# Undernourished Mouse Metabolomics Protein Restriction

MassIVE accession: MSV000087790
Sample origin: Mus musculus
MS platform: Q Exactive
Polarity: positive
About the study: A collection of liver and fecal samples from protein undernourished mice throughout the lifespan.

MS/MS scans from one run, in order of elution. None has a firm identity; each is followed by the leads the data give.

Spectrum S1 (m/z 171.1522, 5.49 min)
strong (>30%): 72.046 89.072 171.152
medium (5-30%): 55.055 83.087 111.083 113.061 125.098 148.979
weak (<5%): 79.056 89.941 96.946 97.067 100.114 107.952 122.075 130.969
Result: By mass alone: 72.046 C3H6NO+, 55.055 C4H7+.

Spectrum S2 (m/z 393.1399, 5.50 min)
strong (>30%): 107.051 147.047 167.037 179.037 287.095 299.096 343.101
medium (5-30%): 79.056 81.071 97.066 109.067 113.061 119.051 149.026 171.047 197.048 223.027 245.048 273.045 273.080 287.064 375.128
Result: Neutral losses: H2O to 375.128. By mass alone: 81.071 C6H9+. Tentative formulas, best first: C20H23ClFN2O3+ (score 0.42, explains 92%).

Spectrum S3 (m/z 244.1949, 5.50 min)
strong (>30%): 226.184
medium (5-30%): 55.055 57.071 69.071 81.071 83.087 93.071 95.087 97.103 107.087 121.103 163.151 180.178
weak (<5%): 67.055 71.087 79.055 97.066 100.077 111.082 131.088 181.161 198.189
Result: Neutral losses: H2O to 226.184, CH2O2 + H2O to 180.178.

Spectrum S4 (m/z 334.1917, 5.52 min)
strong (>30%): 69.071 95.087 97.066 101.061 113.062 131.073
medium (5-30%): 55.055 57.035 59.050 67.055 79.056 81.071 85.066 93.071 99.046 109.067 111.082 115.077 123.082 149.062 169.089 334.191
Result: By mass alone: 69.071 C5H9+, 67.055 C5H7+, 59.050 C3H7O+, 57.035 C3H5O+, 55.055 C4H7+.

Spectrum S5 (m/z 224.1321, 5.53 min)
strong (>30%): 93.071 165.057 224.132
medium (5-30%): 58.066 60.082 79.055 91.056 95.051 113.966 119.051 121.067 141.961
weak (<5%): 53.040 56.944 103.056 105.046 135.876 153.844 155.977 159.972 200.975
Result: Neutral losses: C3H9N to 165.057. By mass alone: 60.082 C3H10N+, 58.066 C3H8N+.

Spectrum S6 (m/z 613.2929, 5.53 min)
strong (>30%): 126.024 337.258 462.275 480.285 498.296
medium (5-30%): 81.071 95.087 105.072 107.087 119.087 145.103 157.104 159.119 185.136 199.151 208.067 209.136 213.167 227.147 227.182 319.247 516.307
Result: By mass alone: 81.071 C6H9+.

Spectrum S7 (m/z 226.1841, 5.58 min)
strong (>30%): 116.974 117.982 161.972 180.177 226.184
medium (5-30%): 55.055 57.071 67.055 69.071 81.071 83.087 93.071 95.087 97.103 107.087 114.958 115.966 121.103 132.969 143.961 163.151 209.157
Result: Neutral losses: NH3 to 209.157, CH2O2 to 180.177.

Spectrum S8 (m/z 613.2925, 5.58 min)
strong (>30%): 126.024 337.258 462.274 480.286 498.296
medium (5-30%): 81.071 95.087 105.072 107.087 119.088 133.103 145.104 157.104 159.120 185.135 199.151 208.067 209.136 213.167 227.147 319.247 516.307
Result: Unknown.
